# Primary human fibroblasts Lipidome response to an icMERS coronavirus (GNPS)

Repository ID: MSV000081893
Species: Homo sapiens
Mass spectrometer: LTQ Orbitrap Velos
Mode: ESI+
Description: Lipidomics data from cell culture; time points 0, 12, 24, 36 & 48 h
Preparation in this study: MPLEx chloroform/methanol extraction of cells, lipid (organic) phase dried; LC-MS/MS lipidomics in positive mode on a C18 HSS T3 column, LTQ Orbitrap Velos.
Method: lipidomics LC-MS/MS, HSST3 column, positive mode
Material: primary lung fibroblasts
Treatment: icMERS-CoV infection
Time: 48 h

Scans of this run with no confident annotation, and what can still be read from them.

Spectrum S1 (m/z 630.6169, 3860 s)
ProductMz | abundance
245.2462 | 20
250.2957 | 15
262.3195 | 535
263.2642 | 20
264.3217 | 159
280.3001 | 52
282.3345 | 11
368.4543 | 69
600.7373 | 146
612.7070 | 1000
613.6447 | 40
The ion is C42H80NO2+. This scan alone may not settle the call. Much of the strong signal is not assigned to this ion.

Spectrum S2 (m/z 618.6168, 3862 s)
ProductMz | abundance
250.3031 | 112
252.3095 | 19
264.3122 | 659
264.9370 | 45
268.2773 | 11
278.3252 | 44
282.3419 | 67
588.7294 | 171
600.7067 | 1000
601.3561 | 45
The ion is C41H80NO2+. This scan alone may not settle the call. Much of the strong signal is not assigned to this ion.

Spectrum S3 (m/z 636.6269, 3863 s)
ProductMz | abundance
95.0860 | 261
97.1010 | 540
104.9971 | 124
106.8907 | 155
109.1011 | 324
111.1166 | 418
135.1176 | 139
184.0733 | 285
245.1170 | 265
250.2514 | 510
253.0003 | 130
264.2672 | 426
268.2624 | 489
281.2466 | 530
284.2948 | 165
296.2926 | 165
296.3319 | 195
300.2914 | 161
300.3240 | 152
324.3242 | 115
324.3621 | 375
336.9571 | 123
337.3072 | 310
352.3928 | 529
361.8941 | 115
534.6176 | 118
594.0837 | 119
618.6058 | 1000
Fragment formulas: 352.3928 C24H50N+, 281.2466 C18H33O2+, 250.2514 C17H32N+, 97.1010 C7H13+. The ion is C41H82NO3+.

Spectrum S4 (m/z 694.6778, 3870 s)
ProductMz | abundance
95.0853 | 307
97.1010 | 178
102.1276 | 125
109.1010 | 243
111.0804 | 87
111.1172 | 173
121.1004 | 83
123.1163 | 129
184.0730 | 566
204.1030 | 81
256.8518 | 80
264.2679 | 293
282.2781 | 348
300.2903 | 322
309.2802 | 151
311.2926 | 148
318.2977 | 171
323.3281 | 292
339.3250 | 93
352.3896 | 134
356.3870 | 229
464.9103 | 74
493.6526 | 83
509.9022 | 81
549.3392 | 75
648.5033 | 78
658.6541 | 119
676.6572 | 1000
By mass alone: 109.1010 C8H13+, 97.1010 C7H13+, 95.0853 C7H11+. No formula scored well. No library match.

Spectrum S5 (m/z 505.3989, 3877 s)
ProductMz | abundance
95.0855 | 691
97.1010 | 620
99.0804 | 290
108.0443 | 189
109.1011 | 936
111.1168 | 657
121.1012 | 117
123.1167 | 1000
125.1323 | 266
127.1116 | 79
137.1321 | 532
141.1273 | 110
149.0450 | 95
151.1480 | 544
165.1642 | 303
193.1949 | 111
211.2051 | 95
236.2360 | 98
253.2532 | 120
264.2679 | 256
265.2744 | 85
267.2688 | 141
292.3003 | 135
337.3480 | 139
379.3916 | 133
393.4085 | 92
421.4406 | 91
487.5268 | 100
Tentative formulas, best first: C30H53N2O4+ (97% of fragment height). Top candidate: [M+H]+ of C30H52N2O4. If C30H53N2O4+: main product ions: 151.1480 C11H19+, 123.1167 C9H15+, 111.1168 C8H15+, 109.1011 C8H13+, 97.1010 C7H13+, 95.0855 C7H11+. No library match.

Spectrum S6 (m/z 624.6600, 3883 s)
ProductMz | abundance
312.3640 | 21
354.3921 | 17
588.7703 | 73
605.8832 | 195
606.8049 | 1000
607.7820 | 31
Reads as inorganic or metal-containing ion. This scan alone may not settle the call.

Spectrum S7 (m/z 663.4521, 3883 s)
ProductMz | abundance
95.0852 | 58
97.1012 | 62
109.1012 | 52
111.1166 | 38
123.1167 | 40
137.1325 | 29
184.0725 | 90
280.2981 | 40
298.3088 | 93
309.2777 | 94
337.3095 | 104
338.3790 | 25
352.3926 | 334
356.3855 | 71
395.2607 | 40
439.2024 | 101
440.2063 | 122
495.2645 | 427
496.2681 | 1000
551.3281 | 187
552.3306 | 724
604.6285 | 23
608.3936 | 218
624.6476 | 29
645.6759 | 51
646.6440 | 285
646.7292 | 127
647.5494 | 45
Fragments: 551.3281 C34H48O4P+, 495.2645 C30H40O4P+, 439.2024 C26H32O4P+, 97.1012 C7H13+. The ion is C42H64O4P+. Much of the strong signal is not assigned to this ion.

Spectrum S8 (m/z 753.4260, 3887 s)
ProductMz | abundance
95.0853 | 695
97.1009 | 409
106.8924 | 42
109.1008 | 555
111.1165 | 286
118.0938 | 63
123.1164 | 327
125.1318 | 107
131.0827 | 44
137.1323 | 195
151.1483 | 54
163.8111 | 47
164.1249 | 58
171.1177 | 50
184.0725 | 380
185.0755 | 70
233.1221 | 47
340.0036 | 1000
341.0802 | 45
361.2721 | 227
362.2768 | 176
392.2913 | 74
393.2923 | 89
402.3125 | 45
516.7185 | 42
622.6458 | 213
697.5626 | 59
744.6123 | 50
By mass alone: 109.1008 C8H13+, 97.1009 C7H13+, 95.0853 C7H11+. No formula scored well. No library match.

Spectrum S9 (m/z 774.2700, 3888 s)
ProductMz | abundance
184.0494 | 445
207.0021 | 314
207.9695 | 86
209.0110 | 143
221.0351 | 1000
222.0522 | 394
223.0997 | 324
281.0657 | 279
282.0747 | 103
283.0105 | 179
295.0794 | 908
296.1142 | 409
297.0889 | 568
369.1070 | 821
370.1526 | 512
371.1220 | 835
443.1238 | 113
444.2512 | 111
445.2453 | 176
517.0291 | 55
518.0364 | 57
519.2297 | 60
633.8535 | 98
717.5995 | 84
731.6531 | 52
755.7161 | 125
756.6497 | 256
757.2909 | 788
Reads as siloxane background ion. This scan alone may not settle the call.

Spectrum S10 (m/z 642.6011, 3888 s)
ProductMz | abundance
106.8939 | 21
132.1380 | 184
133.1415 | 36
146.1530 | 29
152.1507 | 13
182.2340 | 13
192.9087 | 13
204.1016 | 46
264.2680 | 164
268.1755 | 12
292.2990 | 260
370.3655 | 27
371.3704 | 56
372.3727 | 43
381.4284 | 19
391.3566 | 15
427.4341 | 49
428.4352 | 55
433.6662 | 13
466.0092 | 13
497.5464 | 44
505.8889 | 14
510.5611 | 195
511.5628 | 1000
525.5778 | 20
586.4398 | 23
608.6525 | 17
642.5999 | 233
Losses from the precursor: C5H8O4 to 510.5611. Peaks explained: 510.5611 C34H72NO+, 292.2990 C20H38N+, 264.2680 C18H34N+, 132.1380 C7H18NO+. Tentative composition C39H80NO5+.

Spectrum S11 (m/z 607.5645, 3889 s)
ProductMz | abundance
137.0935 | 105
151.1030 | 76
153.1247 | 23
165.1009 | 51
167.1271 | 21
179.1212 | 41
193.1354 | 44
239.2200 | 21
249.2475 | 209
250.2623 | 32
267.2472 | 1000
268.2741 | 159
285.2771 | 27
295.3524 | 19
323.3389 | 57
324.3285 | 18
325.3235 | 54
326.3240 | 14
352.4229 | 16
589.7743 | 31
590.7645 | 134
The ion is C39H75O4+. This scan alone may not settle the call.

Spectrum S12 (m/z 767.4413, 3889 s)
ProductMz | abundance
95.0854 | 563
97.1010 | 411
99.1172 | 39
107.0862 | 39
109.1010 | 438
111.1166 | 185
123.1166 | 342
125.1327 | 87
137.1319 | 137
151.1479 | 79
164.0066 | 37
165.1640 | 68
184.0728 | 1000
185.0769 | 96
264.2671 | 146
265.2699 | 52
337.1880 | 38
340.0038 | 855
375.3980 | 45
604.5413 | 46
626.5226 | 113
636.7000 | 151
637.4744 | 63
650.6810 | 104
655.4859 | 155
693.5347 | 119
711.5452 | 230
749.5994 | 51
By mass alone: 109.1010 C8H13+, 97.1010 C7H13+, 95.0854 C7H11+. No formula scored well. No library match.

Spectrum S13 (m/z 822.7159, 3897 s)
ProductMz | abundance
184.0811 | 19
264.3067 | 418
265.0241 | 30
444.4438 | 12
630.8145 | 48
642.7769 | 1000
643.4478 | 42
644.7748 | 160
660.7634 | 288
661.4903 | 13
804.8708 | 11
The ion is C50H96NO7+. This scan alone may not settle the call. Much of the strong signal is not assigned to this ion.

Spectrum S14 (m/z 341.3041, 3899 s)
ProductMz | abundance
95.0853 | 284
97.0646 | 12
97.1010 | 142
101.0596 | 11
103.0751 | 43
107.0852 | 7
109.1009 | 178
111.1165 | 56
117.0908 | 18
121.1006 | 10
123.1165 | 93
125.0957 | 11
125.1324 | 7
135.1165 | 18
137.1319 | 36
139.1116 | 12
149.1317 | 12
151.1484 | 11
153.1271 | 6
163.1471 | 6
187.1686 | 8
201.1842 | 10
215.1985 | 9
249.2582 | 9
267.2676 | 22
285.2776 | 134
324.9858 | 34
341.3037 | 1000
Fragment formulas: 109.1009 C8H13+, 97.1010 C7H13+, 95.0853 C7H11+. Likely the lipid MG 18:0 (C21H42O4, [M+H-H2O]+).

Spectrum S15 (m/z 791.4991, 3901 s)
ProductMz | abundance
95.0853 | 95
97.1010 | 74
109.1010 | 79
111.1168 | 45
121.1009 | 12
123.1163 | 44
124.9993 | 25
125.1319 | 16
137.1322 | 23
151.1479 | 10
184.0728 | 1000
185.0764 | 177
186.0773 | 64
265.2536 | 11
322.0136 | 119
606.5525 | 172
By mass alone: 109.1010 C8H13+, 97.1010 C7H13+, 95.0853 C7H11+. No formula scored well. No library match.

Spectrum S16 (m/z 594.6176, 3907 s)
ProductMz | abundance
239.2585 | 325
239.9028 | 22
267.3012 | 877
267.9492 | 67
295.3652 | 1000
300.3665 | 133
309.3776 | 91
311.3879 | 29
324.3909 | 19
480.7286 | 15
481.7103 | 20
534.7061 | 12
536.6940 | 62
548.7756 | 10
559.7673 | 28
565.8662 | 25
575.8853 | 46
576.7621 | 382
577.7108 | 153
Tentative composition C39H80NO2+. This scan alone may not settle the call. Much of the strong signal is not assigned to this ion.

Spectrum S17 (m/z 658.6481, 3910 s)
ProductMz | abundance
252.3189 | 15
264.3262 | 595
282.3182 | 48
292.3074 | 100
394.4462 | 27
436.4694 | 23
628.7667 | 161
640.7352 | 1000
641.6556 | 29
The ion is C44H84NO2+. This scan alone may not settle the call. Much of the strong signal is not assigned to this ion.

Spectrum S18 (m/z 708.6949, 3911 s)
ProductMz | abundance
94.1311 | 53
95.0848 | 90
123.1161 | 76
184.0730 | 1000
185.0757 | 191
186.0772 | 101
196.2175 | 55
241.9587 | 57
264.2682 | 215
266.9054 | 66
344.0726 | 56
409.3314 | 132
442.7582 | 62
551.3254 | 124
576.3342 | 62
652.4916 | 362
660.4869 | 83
By mass alone: 123.1161 C9H15+, 95.0848 C7H11+. No formula scored well. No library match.

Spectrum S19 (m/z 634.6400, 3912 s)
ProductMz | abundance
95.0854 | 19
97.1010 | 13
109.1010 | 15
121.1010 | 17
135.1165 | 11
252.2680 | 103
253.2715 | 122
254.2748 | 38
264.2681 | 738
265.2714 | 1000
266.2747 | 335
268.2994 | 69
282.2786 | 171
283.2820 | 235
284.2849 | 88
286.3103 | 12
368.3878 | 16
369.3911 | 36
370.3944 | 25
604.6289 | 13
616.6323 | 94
Tentative composition C42H82NO2+. What was isolated is the M+2 isotope of that ion.
